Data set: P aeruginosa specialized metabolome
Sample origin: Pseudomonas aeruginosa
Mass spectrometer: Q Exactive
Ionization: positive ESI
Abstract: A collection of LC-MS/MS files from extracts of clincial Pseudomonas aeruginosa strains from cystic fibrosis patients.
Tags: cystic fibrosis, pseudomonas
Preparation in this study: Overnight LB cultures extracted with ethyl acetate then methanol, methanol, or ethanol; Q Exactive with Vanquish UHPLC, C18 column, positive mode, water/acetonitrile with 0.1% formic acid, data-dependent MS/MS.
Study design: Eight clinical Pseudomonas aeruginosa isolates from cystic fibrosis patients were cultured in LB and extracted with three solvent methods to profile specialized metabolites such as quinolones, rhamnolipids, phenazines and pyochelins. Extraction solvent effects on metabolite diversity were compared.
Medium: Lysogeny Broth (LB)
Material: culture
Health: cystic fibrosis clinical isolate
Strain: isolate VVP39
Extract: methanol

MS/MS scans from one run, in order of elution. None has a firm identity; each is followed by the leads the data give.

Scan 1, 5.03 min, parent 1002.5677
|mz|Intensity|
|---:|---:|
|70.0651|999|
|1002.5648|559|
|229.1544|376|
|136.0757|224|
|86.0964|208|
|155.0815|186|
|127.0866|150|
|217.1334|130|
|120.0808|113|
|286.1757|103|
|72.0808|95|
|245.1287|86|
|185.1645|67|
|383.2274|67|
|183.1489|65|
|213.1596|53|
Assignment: Best ion formula, uncertain: C52H76N9O11+. (p = 0.78).
Fragment ions: 70.0651 C4H8N+; 72.0808 C4H10N+; 86.0964 C5H12N+; 120.0808 C8H10N+; 127.0866 C6H11N2O+; 136.0757 C8H10NO+; 155.0815 C7H11N2O2+; 183.1489 C10H19N2O+; 185.1645 C10H21N2O+; 213.1596 C11H21N2O2+; 217.1334 C13H17N2O+; 229.1544 C11H21N2O3+; 245.1287 C14H17N2O2+; 286.1757 C13H24N3O4+; 383.2274 C17H35O9+; 1002.5648 C52H76N9O11+ precursor

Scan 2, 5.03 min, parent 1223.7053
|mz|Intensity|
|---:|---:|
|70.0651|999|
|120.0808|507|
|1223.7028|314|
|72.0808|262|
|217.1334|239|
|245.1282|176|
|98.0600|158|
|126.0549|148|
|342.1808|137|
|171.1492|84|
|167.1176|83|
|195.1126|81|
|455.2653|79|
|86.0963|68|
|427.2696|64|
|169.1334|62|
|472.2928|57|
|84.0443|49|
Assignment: Best ion formula, uncertain: C60H95N12O15+. (p = 0.53).
Fragment ions: 70.0651 C4H8N+; 72.0808 C4H10N+; 84.0443 C4H6NO+; 86.0963 C5H12N+; 98.0600 C5H8NO+; 120.0808 C8H10N+; 126.0549 C6H8NO2+; 167.1176 C9H15N2O+; 169.1334 C9H17N2O+; 171.1492 C9H19N2O+; 195.1126 C10H15N2O2+; 217.1334 C13H17N2O+; 245.1282 C14H17N2O2+; 342.1808 C19H24N3O3+; 1223.7028 C60H95N12O15+ precursor

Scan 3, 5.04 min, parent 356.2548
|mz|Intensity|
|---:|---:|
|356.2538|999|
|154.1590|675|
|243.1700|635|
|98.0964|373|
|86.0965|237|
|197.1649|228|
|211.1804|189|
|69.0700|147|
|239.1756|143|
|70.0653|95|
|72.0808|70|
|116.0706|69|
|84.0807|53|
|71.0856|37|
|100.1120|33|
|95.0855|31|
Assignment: Ion C18H34N3O4+, likely [M+H]+ of C18H33N3O4; structure open. Likely class: Carboxylic acids and derivatives. (p = 0.80).
Fragment ions: 69.0700 C5H9+; 70.0653 C4H8N+; 71.0856 C5H11+; 72.0808 C4H10N+; 84.0807 C5H10N+; 86.0965 C5H12N+; 95.0855 C7H11+; 98.0964 C6H12N+; 100.1120 C6H14N+; 116.0706 C5H10NO2+; 154.1590 C10H20N+; 197.1649 C11H21N2O+ loss of C7H13NO3; 211.1804 C12H23N2O+ loss of C6H11NO3; 239.1756 C13H23N2O2+ loss of C5H11NO2; 243.1700 C12H23N2O3+ loss of C6H11NO; 356.2538 C18H34N3O4+ precursor

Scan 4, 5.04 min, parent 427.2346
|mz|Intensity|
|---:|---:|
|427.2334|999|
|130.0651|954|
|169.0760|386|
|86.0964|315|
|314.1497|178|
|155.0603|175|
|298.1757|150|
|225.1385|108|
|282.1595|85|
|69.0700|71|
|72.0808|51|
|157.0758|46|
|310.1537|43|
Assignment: Best ion formula, uncertain: C23H31N4O4+. (p = 0.51).
Fragment ions: 69.0700 C5H9+; 72.0808 C4H10N+; 86.0964 C5H12N+; 130.0651 C9H8N+; 155.0603 C10H7N2+; 157.0758 C10H9N2+; 169.0760 C11H9N2+; 225.1385 C15H17N2+; 282.1595 C17H20N3O+ loss of C6H11NO3; 298.1757 C14H24N3O4+ loss of C9H7N; 314.1497 C17H20N3O3+ loss of C6H11NO; 427.2334 C23H31N4O4+ precursor

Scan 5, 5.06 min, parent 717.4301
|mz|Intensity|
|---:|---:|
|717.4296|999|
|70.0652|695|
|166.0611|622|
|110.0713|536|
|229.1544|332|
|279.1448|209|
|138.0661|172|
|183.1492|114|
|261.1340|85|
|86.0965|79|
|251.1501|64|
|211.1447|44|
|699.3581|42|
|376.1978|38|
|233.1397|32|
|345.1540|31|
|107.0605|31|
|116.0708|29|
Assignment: Ion C35H57N8O8+, likely [M+H]+ of C35H56N8O8; structure open. (p = 0.86).
Fragment ions: 70.0652 C4H8N+; 86.0965 C5H12N+; 107.0605 C6H7N2+; 110.0713 C5H8N3+; 116.0708 C5H10NO2+; 138.0661 C6H8N3O+; 166.0611 C7H8N3O2+; 183.1492 C10H19N2O+; 211.1447 C11H19N2O2+; 229.1544 C11H21N2O3+; 233.1397 C12H17N4O+; 251.1501 C12H19N4O2+; 345.1540 C16H25O8+; 717.4296 C35H57N8O8+ precursor

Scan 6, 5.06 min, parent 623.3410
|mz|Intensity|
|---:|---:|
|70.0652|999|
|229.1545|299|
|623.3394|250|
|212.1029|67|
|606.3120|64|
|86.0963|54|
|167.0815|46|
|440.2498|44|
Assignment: Ion C29H47N6O9+, likely [M+H]+ of C29H46N6O9; structure open. (p = 0.74).
Fragment ions: 70.0652 C4H8N+; 86.0963 C5H12N+; 167.0815 C8H11N2O2+; 212.1029 C9H14N3O3+; 229.1545 C11H21N2O3+; 440.2498 C20H34N5O6+ loss of C9H13NO3; 606.3120 C29H44N5O9+ loss of NH3; 623.3394 C29H47N6O9+ precursor

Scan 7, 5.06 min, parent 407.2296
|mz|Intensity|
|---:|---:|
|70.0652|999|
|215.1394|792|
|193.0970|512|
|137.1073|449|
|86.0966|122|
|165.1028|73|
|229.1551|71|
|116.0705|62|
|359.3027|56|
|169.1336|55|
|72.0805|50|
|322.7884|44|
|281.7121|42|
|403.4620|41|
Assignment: Ion C20H31N4O5+, likely [M+H]+ of C20H30N4O5; structure open. (p = 0.83).
Fragment ions: 70.0652 C4H8N+; 72.0805 C4H10N+; 86.0966 C5H12N+; 116.0705 C5H10NO2+; 137.1073 C8H13N2+; 165.1028 C9H13N2O+; 169.1336 C9H17N2O+; 193.0970 C10H13N2O2+; 215.1394 C10H19N2O3+ loss of C10H12N2O2; 229.1551 C11H21N2O3+ loss of C9H10N2O2

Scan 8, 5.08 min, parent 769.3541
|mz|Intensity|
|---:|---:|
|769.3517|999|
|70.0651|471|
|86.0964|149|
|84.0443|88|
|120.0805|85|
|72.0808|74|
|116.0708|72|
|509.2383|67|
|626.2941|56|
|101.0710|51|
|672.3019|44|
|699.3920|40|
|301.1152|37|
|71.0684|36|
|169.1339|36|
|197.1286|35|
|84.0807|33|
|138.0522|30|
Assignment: Ion C39H50N6NaO9+, likely [M+Na]+ of C39H50N6O9; structure open. Likely class: Polypeptides. A better scan would help confirm this. (p = 0.90).
Fragment ions: 70.0651 C4H8N+; 72.0808 C4H10N+; 84.0443 C4H6NO+; 84.0807 C5H10N+; 86.0964 C5H12N+; 101.0710 C4H9N2O+; 116.0708 C5H10NO2+; 120.0805 C8H10N+; 138.0522 C5H9NNaO2+; 169.1339 C9H17N2O+; 197.1286 C10H17N2O2+; 626.2941 C33H41N5NaO6+ loss of C6H9NO3; 769.3517 C39H50N6NaO9+ precursor

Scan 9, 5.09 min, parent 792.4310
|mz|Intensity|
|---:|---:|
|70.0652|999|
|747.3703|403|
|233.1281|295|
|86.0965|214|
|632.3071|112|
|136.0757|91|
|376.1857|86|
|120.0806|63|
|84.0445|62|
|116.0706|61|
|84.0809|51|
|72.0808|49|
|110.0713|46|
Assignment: By mass alone: 136.0757 C8H10NO+, 120.0806 C8H10N+, 116.0706 C5H10NO2+, 86.0965 C5H12N+, 84.0809 C5H10N+, 84.0445 C4H6NO+, 70.0652 C4H8N+.

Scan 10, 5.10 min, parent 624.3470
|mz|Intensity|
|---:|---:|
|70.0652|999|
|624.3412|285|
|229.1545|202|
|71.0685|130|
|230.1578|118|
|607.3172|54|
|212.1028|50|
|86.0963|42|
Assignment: Tentative formulas, best first: C35H50N3O5S+, score 0.23. By mass alone: 70.0652 C4H8N+.

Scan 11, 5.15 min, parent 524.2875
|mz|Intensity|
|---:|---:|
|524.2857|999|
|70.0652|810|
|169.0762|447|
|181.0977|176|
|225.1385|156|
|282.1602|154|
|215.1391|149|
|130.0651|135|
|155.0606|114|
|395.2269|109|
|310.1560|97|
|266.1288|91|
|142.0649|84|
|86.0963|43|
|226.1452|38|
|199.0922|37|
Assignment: By mass alone: 155.0606 C10H7N2+, 142.0649 C10H8N+, 130.0651 C9H8N+, 86.0963 C5H12N+, 70.0652 C4H8N+.

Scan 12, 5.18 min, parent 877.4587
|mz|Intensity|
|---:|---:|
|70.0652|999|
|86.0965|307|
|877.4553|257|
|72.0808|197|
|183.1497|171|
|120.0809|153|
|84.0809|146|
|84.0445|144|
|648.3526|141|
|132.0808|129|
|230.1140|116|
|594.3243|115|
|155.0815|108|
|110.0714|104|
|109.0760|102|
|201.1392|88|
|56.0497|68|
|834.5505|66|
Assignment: Best ion formula, uncertain: C47H65N4O12+. (p = 0.56).
Fragment ions: 56.0497 C3H6N+; 70.0652 C4H8N+; 72.0808 C4H10N+; 84.0445 C4H6NO+; 84.0809 C5H10N+; 86.0965 C5H12N+; 109.0760 C6H9N2+; 110.0714 C5H8N3+; 120.0809 C8H10N+; 132.0808 C9H10N+; 155.0815 C7H11N2O2+; 183.1497 C10H19N2O+; 201.1392 C13H17N2+; 230.1140 C9H16N3O4+; 594.3243 C26H48N3O12+; 648.3526 C38H50NO8+; 877.4553 C47H65N4O12+ precursor

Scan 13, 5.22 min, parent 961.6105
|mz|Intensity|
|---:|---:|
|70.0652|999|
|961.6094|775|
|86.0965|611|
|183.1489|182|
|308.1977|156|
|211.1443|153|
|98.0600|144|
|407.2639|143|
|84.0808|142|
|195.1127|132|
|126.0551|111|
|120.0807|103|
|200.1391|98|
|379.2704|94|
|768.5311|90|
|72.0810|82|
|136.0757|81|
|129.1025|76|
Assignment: By mass alone: 136.0757 C8H10NO+, 129.1025 C6H13N2O+, 126.0551 C6H8NO2+, 120.0807 C8H10N+, 98.0600 C5H8NO+, 86.0965 C5H12N+, 84.0808 C5H10N+, 72.0810 C4H10N+, 70.0652 C4H8N+.

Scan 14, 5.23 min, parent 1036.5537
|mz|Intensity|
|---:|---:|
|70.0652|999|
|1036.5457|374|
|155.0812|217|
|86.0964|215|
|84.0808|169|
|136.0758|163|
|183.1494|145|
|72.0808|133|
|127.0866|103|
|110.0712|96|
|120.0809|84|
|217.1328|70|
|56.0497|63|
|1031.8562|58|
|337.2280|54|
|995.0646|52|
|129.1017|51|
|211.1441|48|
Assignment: By mass alone: 155.0812 C7H11N2O2+, 136.0758 C8H10NO+, 127.0866 C6H11N2O+, 120.0809 C8H10N+, 110.0712 C5H8N3+, 86.0964 C5H12N+, 84.0808 C5H10N+, 72.0808 C4H10N+, 70.0652 C4H8N+, 56.0497 C3H6N+.

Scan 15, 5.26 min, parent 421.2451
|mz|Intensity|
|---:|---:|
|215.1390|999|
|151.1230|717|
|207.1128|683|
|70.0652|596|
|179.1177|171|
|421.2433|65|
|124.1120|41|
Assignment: Ion C21H33N4O5+, likely [M+H]+ of C21H32N4O5; structure open. Likely class: Carboxylic acids and derivatives. (p = 0.80).
Fragment ions: 70.0652 C4H8N+; 124.1120 C8H14N+; 151.1230 C9H15N2+; 179.1177 C10H15N2O+; 207.1128 C11H15N2O2+; 215.1390 C10H19N2O3+; 421.2433 C21H33N4O5+ precursor

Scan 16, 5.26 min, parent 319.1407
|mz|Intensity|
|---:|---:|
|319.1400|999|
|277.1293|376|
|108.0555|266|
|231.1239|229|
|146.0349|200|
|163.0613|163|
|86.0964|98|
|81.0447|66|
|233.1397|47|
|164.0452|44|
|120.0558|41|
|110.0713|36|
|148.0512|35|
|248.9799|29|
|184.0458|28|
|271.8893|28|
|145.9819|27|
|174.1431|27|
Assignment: Ion C15H19N4O4+, likely [M+H]+ of C15H18N4O4; structure open. (p = 0.85).
Fragment ions: 81.0447 C4H5N2+; 86.0964 C5H12N+; 108.0555 C5H6N3+; 110.0713 C5H8N3+; 120.0558 C6H6N3+ loss of C9H13NO4; 146.0349 C7H4N3O+ loss of C8H15NO3; 148.0512 C7H6N3O+ loss of C8H13NO3; 163.0613 C7H7N4O+ loss of C8H12O3; 164.0452 C7H6N3O2+ loss of C8H13NO2; 231.1239 C12H15N4O+ loss of C3H4O3; 233.1397 C12H17N4O+ loss of C3H2O3; 277.1293 C13H17N4O3+ loss of C2H2O; 319.1400 C15H19N4O4+ precursor

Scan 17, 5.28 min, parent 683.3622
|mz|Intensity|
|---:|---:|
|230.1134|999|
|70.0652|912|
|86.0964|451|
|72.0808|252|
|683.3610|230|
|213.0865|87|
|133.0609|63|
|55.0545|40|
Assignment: Ion C31H51N6O11+, likely [M+H]+ of C31H50N6O11; structure open. (p = 0.81).
Fragment ions: 55.0545 C4H7+; 70.0652 C4H8N+; 72.0808 C4H10N+; 86.0964 C5H12N+; 133.0609 C4H9N2O3+; 213.0865 C9H13N2O4+; 230.1134 C9H16N3O4+; 683.3610 C31H51N6O11+ precursor

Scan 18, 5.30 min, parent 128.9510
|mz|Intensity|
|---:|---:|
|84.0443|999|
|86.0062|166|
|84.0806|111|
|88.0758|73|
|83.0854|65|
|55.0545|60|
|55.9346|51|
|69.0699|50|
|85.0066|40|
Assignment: Unassigned.

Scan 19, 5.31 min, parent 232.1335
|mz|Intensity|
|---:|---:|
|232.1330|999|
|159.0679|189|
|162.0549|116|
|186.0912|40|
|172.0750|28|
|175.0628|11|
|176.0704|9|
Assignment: [M+H]+ of C14H17NO2; best candidate, uncertain: 1-hydroxy-2-pentylquinolin-4-one, CCCCCc1cc(=O)c2ccccc2n1O. Likely class: Quinolines and derivatives. (p = 0.51).
Possible structures for C14H17NO2 [M+H]+ (probability): 51% 1-hydroxy-2-pentylquinolin-4-one, CCCCCc1cc(=O)c2ccccc2n1O; 49% not listed
Fragment ions: 159.0679 C10H9NO+•; 162.0549 C9H8NO2+ loss of C5H10; 172.0750 C11H10NO+ loss of C3H8O; 176.0704 C10H10NO2+ loss of C4H8; 186.0912 C12H12NO+ loss of C2H6O; 232.1330 C14H18NO2+ precursor

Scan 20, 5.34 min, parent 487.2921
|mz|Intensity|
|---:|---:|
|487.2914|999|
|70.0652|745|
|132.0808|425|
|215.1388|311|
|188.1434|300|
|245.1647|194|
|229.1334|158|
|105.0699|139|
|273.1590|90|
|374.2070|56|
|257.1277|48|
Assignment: Tentative formulas, best first: C26H39N4O5+, score 0.71. Top candidate: [M+H]+ of C26H38N4O5. If C26H39N4O5+: assigned ions: 374.2070 C20H28N3O4+, 273.1590 C16H21N2O2+, 257.1277 C15H17N2O2+, 245.1647 C15H21N2O+, 229.1334 C14H17N2O+, 215.1388 C10H19N2O3+, 188.1434 C13H18N+, 132.0808 C9H10N+, 105.0699 C8H9+, 70.0652 C4H8N+.

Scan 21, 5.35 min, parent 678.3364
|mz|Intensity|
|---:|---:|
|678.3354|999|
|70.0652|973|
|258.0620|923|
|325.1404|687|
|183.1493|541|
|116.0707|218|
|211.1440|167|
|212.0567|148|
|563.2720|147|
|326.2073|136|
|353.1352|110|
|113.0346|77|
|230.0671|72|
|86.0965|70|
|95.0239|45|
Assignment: By mass alone: 116.0707 C5H10NO2+, 113.0346 C4H5N2O2+, 86.0965 C5H12N+, 70.0652 C4H8N+.

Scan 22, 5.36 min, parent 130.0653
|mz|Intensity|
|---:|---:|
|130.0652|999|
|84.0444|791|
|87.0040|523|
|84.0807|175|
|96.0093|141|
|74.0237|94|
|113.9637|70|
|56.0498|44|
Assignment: Composition C9H8N+; not identified further. May be an in-source fragment. Some main peaks are unassigned, so the spectrum may be mixed.

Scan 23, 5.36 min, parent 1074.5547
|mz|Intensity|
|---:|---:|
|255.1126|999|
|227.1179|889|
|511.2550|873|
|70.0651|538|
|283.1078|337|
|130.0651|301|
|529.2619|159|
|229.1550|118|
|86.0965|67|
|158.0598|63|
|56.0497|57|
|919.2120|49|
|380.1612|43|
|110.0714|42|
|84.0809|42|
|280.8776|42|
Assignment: By mass alone: 130.0651 C9H8N+, 86.0965 C5H12N+, 70.0651 C4H8N+, 56.0497 C3H6N+.

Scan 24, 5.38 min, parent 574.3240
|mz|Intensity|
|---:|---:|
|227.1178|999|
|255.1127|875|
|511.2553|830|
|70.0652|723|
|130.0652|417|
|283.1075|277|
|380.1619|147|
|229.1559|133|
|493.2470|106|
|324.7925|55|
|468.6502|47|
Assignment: By mass alone: 130.0652 C9H8N+, 70.0652 C4H8N+.

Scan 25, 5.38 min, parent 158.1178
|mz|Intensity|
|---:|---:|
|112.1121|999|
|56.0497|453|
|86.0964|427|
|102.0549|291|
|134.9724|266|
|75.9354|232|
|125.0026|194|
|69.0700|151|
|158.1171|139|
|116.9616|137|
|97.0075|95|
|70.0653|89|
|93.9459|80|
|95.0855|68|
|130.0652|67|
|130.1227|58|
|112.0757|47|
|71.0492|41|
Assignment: Ion C8H16NO2+, likely [M+H]+ of C8H15NO2; structure open. (p = 0.83).
Possible structures for C8H15NO2 [M+H]+ (probability): 12% 2-(ethenylamino)-4-methylpentanoic acid, C=CNC(CC(C)C)C(=O)O; 4% 2-methyl-4-(2-methylpropyl)-1,3-oxazolidin-5-one, CC(C)CC1NC(C)OC1=O; 84% not listed
Fragment ions: 56.0497 C3H6N+ loss of C5H10O2; 69.0700 C5H9+ loss of C3H7NO2; 70.0653 C4H8N+ loss of C4H8O2; 71.0492 C4H7O+ loss of C4H9NO; 86.0964 C5H12N+ loss of C3H4O2; 95.0855 C7H11+ loss of CH5NO2; 102.0549 C4H8NO2+ loss of C4H8; 112.0757 C6H10NO+ loss of C2H6O; 112.1121 C7H14N+ loss of CH2O2; 130.1227 C7H16NO+ loss of CO; 158.1171 C8H16NO2+ precursor
